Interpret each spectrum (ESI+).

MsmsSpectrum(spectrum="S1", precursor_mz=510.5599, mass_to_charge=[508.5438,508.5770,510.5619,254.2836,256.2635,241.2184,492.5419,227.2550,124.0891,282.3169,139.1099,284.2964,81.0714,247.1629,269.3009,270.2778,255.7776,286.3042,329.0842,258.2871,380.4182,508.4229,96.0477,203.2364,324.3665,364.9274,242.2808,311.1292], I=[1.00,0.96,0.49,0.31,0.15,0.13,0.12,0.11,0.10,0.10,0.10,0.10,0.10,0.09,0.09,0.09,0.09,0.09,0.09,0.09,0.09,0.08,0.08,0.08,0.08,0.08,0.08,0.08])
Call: Tentative composition C34H72NO+. It comes off at 13.2 min.

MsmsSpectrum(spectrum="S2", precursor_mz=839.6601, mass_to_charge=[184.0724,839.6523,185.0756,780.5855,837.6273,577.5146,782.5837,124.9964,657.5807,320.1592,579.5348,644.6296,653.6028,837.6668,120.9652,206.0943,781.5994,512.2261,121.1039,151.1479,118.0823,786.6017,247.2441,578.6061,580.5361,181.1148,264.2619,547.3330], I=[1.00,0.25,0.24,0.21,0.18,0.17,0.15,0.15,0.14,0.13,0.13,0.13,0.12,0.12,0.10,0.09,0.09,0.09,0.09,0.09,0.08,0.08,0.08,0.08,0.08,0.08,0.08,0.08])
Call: Tentatively the lipid PC O-40:5 (C48H88NO7P, [M+NH4]+). This scan alone may not settle the call. It comes off at 13.2 min.
Peaks: 151.1479: C11H19+ | 206.0943: C8H17NO3P+ | 579.5348: C37H71O4+ | 653.6028: C41H82O3P+

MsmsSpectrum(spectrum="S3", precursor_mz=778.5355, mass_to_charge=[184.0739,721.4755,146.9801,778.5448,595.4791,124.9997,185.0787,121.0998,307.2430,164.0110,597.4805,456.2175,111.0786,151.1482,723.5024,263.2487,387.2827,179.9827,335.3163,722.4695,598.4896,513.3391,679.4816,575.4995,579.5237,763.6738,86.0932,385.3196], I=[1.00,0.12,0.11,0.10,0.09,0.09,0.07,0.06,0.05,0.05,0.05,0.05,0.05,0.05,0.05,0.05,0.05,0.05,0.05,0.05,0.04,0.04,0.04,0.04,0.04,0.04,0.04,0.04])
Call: Likely formula C44H76NO8P ([M+H]+, ion C44H77NO8P+). It comes off at 12.9 min.
Peaks: 124.9997: C2H6O4P+ | 151.1482: C11H19+ | 164.0110: C4H7NO4P+ | 307.2430: C23H31+ | 456.2175: C22H35NO7P+ | 778.5448: C44H77NO8P+ (precursor)

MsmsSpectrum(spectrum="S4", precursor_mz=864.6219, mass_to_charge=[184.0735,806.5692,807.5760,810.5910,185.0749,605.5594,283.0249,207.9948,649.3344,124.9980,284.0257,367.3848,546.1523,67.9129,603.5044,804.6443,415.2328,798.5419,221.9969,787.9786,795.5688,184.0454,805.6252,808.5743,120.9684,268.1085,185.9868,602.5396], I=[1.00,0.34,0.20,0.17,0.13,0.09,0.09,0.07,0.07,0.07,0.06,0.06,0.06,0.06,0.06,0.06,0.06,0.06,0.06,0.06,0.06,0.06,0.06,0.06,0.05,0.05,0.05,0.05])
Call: Neutral losses: 3 H2O to 810.5910. It comes off at 13.2 min.

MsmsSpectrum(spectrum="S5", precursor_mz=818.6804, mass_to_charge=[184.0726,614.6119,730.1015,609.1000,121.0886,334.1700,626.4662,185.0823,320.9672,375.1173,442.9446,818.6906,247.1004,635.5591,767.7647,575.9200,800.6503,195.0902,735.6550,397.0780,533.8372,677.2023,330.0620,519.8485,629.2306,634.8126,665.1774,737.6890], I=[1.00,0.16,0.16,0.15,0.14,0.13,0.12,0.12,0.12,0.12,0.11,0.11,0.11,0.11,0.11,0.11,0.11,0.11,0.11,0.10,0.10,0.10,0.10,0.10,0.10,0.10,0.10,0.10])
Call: Tentatively the lipid PC O-38:2 (C46H90NO7P, [M+NH4]+). What was isolated is the M+1 isotope of that ion. It comes off at 13.5 min.

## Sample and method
Source given for the study: Homo sapiens
Instrument: maXis
Study design: Co-cultures of cystic fibrosis sputum samples with fermented food samples were grown in the WinCF system. Designs include fermented foods alone, sputum alone, sputum with food, and fermented foods at varying pH.
Material: fermented food
Food sample: FF5
Title: CF Sputum vs. Food
MassIVE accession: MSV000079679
